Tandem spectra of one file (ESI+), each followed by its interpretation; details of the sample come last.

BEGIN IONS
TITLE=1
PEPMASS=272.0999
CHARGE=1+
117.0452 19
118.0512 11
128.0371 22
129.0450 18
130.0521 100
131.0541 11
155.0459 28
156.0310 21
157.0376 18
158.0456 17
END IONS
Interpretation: Formula candidates: C7H19N3O6P+ (score 0.10, explains 92%). It comes off at 173 s.

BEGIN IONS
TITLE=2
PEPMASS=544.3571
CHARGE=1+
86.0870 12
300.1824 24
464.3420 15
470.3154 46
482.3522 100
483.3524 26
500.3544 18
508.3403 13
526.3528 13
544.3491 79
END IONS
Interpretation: Neutral losses: 2 H2O to 508.3403. It comes off at 175 s.

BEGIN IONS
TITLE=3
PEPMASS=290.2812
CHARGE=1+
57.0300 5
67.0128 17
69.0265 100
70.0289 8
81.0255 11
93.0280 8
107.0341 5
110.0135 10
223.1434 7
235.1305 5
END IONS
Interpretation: Best ion formula, uncertain: C20H36N+. A better scan would help confirm this. Much of the strong signal is not assigned to this ion. It comes off at 175 s.

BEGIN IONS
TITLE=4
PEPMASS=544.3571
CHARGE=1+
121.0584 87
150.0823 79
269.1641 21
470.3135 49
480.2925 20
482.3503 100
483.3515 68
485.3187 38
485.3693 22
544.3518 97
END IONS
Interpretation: Unknown. It comes off at 178 s.

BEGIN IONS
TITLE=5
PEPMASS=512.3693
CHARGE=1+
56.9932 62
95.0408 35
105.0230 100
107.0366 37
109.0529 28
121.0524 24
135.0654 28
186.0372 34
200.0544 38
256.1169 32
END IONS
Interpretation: Composition C25H55NO7P+; not identified further. A better scan would help confirm this. Much of the strong signal is not assigned to this ion. It comes off at 188 s.

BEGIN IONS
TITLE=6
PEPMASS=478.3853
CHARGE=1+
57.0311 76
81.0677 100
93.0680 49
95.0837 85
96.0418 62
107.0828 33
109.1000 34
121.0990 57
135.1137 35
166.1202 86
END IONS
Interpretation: Not annotated. It comes off at 191 s.

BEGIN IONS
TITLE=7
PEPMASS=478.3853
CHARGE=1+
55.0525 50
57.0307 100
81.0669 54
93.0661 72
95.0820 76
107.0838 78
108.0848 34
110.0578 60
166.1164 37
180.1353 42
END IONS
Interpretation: No confident match or formula. It comes off at 193 s.

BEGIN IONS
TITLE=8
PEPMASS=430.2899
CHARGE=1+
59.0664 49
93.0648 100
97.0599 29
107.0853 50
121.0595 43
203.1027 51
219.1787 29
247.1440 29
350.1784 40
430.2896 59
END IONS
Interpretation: Low-mass fragments fit 107.0853 C8H11+. It comes off at 195 s.

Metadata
Organism listed for the study: Marine sponges, algae and tunicates
Study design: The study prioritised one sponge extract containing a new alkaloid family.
Extract: n-BuOH partition of EtOH extract
Material: marine sponge n-BuOH extract
Method: UPLC-QTOF MS/MS, Agilent 6545
Project: Marine Specimens Lab
Repository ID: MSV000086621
